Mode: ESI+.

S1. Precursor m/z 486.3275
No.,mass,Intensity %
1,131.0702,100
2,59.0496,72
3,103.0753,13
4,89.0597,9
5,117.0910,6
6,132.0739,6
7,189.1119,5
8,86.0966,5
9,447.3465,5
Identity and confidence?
Best ion formula, uncertain: C22H48NO10+. This spectrum alone may not be enough to confirm it. It comes off at 209 s.
Peaks:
  59.0496 = C3H7O+
  89.0597 = C4H9O2+
  103.0753 = C5H11O2+
  117.0910 = C6H13O2+
  131.0702 = C6H11O3+
  189.1119 = C9H17O4+

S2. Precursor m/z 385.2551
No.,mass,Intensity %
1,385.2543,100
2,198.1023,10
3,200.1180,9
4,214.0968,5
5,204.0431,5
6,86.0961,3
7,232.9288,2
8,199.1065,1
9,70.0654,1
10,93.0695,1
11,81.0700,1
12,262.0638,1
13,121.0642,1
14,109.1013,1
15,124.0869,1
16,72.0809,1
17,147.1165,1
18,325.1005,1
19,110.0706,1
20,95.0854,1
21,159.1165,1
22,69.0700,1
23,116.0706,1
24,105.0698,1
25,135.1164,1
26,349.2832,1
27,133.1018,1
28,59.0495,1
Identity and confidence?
Low-mass fragments fit 159.1165 C12H15+, 147.1165 C11H15+, 135.1164 C10H15+, 133.1018 C10H13+, 116.0706 C5H10NO2+, 109.1013 C8H13+, 105.0698 C8H9+, 95.0854 C7H11+, 93.0695 C7H9+, 86.0961 C5H12N+, 81.0700 C6H9+, 72.0809 C4H10N+, 70.0654 C4H8N+, 69.0700 C5H9+, 59.0495 C3H7O+. Possible markers: 86.0961 (leucine or isoleucine immonium). No formula scored well. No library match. It comes off at 214 s.

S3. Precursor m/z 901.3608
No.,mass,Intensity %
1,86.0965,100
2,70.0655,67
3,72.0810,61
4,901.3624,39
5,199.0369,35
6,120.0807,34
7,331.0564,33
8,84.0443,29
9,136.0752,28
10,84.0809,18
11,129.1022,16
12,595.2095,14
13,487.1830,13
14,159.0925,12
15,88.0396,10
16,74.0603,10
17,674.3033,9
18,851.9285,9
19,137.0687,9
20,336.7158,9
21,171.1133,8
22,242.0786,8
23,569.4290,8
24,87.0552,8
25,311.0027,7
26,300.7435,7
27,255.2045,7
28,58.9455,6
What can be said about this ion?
Low-mass fragments fit 88.0396 C3H6NO2+, 87.0552 C3H7N2O+, 86.0965 C5H12N+, 84.0809 C5H10N+, 84.0443 C4H6NO+, 74.0603 C3H8NO+, 72.0810 C4H10N+, 70.0655 C4H8N+. Possible markers: 86.0965 (leucine or isoleucine immonium), 84.0809 (lysine or pipecolate immonium), 84.0443 (glutamate or glutamine fragment). No formula scored well. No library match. It comes off at 211 s.

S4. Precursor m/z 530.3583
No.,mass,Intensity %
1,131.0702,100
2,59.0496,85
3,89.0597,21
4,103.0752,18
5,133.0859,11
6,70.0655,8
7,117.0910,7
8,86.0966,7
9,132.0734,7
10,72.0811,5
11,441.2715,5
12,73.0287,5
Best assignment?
Best ion formula, uncertain: C24H52NO11+. It comes off at 213 s.
Peaks:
  59.0496 = C3H7O+
  73.0287 = C3H5O2+
  89.0597 = C4H9O2+
  103.0752 = C5H11O2+
  117.0910 = C6H13O2+
  131.0702 = C6H11O3+
  133.0859 = C6H13O3+
  441.2715 = C20H41O10+

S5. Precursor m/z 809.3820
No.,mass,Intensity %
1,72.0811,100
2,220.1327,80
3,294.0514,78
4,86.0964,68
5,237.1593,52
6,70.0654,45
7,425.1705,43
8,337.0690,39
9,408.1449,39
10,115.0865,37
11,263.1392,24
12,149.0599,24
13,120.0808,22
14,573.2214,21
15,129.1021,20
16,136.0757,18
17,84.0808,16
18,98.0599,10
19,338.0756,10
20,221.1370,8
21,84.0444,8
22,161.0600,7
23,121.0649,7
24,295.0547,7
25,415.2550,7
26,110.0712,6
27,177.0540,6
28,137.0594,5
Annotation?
Low-mass fragments fit 115.0865 C5H11N2O+, 86.0964 C5H12N+, 84.0808 C5H10N+, 84.0444 C4H6NO+, 72.0811 C4H10N+, 70.0654 C4H8N+. Possible markers: 86.0964 (leucine or isoleucine immonium), 84.0808 (lysine or pipecolate immonium), 70.0654 (proline immonium). No formula scored well. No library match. It comes off at 215 s.

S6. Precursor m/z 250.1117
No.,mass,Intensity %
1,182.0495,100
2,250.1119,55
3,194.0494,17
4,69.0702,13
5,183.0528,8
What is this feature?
[M+H]+ of C11H15N5S; best candidate, uncertain: N-(3-methylbut-2-enyl)-2-methylsulfanyl-7H-purin-6-amine, CSc1nc(NCC=C(C)C)c2[nH]cnc2n1. It comes off at 215 s.
Peaks:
  69.0702 = C5H9+
  182.0495 = C6H8N5S+
  194.0494 = C7H8N5S+
  250.1119 = C11H16N5S+ precursor
Structure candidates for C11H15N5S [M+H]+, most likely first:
  N-(3-methylbut-2-enyl)-2-methylsulfanyl-7H-purin-6-amine, CSc1nc(NCC=C(C)C)c2[nH]cnc2n1 62%
  none of these 38%

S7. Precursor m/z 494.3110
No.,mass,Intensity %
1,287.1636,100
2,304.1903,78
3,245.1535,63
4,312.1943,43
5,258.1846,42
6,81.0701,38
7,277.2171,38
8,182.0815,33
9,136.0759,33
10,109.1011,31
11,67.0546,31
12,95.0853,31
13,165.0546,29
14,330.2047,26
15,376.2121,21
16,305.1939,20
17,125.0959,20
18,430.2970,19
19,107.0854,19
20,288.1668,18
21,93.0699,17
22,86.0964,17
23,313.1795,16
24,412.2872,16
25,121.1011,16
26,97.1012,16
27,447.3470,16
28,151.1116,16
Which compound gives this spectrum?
Likely formula C27H43NO7 ([M+H]+, ion C27H44NO7+). It comes off at 215 s.
Peaks:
  67.0546 = C5H7+
  81.0701 = C6H9+
  86.0964 = C5H12N+
  93.0699 = C7H9+
  95.0853 = C7H11+
  97.1012 = C7H13+
  107.0854 = C8H11+
  109.1011 = C8H13+
  121.1011 = C9H13+
  125.0959 = C8H13O+
  136.0759 = C8H10NO+
  151.1116 = C10H15O+
  165.0546 = C9H9O3+
  182.0815 = C9H12NO3+
  245.1535 = C16H21O2+
  258.1846 = C17H24NO+
  277.2171 = C18H29O2+
  287.1636 = C18H23O3+
  304.1903 = C18H26NO3+
  330.2047 = C20H28NO3+
  376.2121 = C21H30NO5+
  412.2872 = C26H38NO3+
  430.2970 = C26H40NO4+

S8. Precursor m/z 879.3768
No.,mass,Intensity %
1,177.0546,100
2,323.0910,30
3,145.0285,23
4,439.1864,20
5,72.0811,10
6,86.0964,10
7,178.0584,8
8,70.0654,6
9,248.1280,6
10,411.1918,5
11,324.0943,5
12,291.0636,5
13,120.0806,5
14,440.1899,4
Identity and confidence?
Low-mass fragments fit 86.0964 C5H12N+, 72.0811 C4H10N+, 70.0654 C4H8N+. No formula scored well. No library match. It comes off at 210 s.

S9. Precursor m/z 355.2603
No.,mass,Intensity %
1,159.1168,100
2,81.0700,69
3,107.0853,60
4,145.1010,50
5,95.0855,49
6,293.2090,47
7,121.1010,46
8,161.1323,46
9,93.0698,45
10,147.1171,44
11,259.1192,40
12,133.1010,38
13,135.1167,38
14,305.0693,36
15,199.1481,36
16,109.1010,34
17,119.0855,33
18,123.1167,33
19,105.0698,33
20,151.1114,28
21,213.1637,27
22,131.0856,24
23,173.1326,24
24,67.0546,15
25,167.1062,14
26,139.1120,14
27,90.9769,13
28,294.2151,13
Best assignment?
Low-mass fragments fit 173.1326 C13H17+, 161.1323 C12H17+, 159.1168 C12H15+, 147.1171 C11H15+, 145.1010 C11H13+, 135.1167 C10H15+, 133.1010 C10H13+, 131.0856 C10H11+, 123.1167 C9H15+, 121.1010 C9H13+, 119.0855 C9H11+, 109.1010 C8H13+, 107.0853 C8H11+, 105.0698 C8H9+, 95.0855 C7H11+, 93.0698 C7H9+, 81.0700 C6H9+, 67.0546 C5H7+. Formula candidates: C19H35N2O4+ (86% of fragment height). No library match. It comes off at 209 s.

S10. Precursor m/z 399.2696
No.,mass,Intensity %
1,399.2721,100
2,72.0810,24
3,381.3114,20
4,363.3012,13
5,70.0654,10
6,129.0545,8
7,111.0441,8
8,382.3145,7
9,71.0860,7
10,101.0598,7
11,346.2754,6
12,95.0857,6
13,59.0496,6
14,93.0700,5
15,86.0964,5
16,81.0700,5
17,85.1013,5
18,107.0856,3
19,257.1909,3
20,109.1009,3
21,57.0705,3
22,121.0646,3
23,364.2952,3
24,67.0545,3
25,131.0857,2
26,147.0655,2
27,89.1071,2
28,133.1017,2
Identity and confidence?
Low-mass fragments fit 133.1017 C10H13+, 131.0857 C10H11+, 109.1009 C8H13+, 107.0856 C8H11+, 95.0857 C7H11+, 93.0700 C7H9+, 89.1071 C4H13N2+, 86.0964 C5H12N+, 85.1013 C6H13+, 81.0700 C6H9+, 72.0810 C4H10N+, 71.0860 C5H11+, 70.0654 C4H8N+, 67.0545 C5H7+, 59.0496 C3H7O+, 57.0705 C4H9+. Possible markers: 86.0964 (leucine or isoleucine immonium), 70.0654 (proline immonium). No formula scored well. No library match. It comes off at 212 s.

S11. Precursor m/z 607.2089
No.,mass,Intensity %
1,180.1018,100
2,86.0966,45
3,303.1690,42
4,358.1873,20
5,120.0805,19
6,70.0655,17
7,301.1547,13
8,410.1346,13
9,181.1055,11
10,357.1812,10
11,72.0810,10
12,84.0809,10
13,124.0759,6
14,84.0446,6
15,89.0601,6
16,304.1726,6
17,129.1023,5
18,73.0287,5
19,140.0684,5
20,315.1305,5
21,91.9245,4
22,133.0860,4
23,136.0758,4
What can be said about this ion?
Low-mass fragments fit 89.0601 C4H9O2+, 86.0966 C5H12N+, 84.0809 C5H10N+, 84.0446 C4H6NO+, 72.0810 C4H10N+, 70.0655 C4H8N+. Possible markers: 86.0966 (leucine or isoleucine immonium), 70.0655 (proline immonium). Formula candidates: C23H35N4O15+ (100% of fragment height). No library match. It comes off at 210 s.

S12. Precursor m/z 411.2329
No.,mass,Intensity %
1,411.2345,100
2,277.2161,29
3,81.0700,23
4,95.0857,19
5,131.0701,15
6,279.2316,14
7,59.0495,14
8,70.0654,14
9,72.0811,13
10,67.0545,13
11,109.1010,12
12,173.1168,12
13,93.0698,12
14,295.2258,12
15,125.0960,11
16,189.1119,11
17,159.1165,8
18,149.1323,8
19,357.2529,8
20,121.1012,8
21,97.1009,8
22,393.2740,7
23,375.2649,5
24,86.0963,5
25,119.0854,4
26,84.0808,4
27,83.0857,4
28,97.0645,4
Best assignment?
Low-mass fragments fit 159.1165 C12H15+, 149.1323 C11H17+, 121.1012 C9H13+, 119.0854 C9H11+, 109.1010 C8H13+, 97.1009 C7H13+, 95.0857 C7H11+, 93.0698 C7H9+, 86.0963 C5H12N+, 84.0808 C5H10N+, 83.0857 C6H11+, 81.0700 C6H9+, 72.0811 C4H10N+, 70.0654 C4H8N+, 67.0545 C5H7+, 59.0495 C3H7O+. Possible markers: 86.0963 (leucine or isoleucine immonium), 70.0654 (proline immonium). No formula scored well. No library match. It comes off at 214 s.

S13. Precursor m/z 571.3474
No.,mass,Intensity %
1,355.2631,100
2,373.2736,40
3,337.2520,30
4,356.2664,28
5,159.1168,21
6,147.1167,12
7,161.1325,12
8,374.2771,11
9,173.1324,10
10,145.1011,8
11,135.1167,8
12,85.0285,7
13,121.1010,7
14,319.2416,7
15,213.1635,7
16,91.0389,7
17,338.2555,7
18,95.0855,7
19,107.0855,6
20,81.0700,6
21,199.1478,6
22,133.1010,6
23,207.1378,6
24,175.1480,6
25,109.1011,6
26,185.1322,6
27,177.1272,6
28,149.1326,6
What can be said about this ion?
Likely formula C30H50O10 ([M+H]+, ion C30H51O10+). Much of the strong signal is not assigned to this ion. It comes off at 217 s.

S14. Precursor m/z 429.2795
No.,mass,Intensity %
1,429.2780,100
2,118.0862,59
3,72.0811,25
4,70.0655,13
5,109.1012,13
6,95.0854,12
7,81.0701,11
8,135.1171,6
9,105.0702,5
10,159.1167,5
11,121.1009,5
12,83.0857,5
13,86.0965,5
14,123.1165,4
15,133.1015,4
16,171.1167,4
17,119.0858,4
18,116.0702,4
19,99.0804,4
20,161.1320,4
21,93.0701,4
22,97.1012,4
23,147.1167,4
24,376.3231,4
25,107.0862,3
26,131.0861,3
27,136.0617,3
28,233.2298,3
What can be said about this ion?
Low-mass fragments fit 171.1167 C13H15+, 161.1320 C12H17+, 159.1167 C12H15+, 147.1167 C11H15+, 135.1171 C10H15+, 133.1015 C10H13+, 131.0861 C10H11+, 123.1165 C9H15+, 121.1009 C9H13+, 119.0858 C9H11+, 118.0862 C5H12NO2+, 116.0702 C5H10NO2+, 109.1012 C8H13+, 107.0862 C8H11+, 105.0702 C8H9+, 97.1012 C7H13+, 95.0854 C7H11+, 93.0701 C7H9+, 86.0965 C5H12N+, 83.0857 C6H11+, 81.0701 C6H9+, 72.0811 C4H10N+, 70.0655 C4H8N+. Possible markers: 70.0655 (proline immonium). No formula scored well. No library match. It comes off at 215 s.

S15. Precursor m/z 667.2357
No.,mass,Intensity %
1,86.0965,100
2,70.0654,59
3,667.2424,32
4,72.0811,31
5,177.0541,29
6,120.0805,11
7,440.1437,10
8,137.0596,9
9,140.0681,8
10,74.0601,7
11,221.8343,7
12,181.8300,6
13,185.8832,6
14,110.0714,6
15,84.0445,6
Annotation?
Low-mass fragments fit 86.0965 C5H12N+, 84.0445 C4H6NO+, 74.0601 C3H8NO+, 72.0811 C4H10N+, 70.0654 C4H8N+. Possible markers: 86.0965 (leucine or isoleucine immonium), 70.0654 (proline immonium). No formula scored well. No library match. It comes off at 212 s.

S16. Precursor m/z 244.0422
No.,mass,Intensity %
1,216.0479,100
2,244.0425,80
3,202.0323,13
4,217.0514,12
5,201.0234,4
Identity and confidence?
Likely formula C13H9NO2S ([M+H]+, ion C13H10NO2S+). It comes off at 217 s.
Peaks:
  202.0323 = C11H8NOS+
  216.0479 = C12H10NOS+
  244.0425 = C13H10NO2S+ precursor

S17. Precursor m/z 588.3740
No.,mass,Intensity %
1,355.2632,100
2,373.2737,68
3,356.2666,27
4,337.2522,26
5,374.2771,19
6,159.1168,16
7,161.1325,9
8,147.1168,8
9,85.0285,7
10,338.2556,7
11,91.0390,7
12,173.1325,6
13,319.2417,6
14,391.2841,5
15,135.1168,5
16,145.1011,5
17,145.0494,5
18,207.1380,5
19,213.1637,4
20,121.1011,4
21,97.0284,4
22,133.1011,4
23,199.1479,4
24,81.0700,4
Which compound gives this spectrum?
Likely formula C30H50O10 ([M+NH4]+, ion C30H54NO10+). Much of the strong signal is not assigned to this ion. It comes off at 217 s.

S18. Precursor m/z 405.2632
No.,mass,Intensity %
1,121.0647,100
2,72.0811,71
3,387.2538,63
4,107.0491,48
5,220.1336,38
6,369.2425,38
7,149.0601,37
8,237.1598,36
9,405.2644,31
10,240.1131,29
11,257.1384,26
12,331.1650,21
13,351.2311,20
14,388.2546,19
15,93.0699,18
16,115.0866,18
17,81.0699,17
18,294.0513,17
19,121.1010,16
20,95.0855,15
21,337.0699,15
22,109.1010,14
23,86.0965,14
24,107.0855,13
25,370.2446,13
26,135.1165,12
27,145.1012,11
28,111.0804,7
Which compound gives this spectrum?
Losses from the precursor: H2O to 387.2538, 2 H2O to 369.2425, 3 H2O to 351.2311. Low-mass fragments fit 145.1012 C11H13+, 135.1165 C10H15+, 121.1010 C9H13+, 115.0866 C5H11N2O+, 109.1010 C8H13+, 107.0855 C8H11+, 95.0855 C7H11+, 93.0699 C7H9+, 86.0965 C5H12N+, 81.0699 C6H9+, 72.0811 C4H10N+. No formula scored well. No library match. It comes off at 212 s.

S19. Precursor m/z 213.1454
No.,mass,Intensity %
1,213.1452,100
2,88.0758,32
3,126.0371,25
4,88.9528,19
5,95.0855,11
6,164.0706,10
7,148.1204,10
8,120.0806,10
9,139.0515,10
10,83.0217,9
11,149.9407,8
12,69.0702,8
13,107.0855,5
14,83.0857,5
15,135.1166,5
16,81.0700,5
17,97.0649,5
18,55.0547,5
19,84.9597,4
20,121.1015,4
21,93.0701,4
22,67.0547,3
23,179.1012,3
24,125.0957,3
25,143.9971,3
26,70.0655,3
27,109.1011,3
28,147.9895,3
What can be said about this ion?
No formula scored well. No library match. It comes off at 210 s.

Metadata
Sample origin: Mus musculus
Mass spectrometer: Q Exactive
Method: C18 UHPLC, Q Exactive, positive mode
Material: feces
Strain: C57BL/6N
Study: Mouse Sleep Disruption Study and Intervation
Keywords: Sleep Disruption
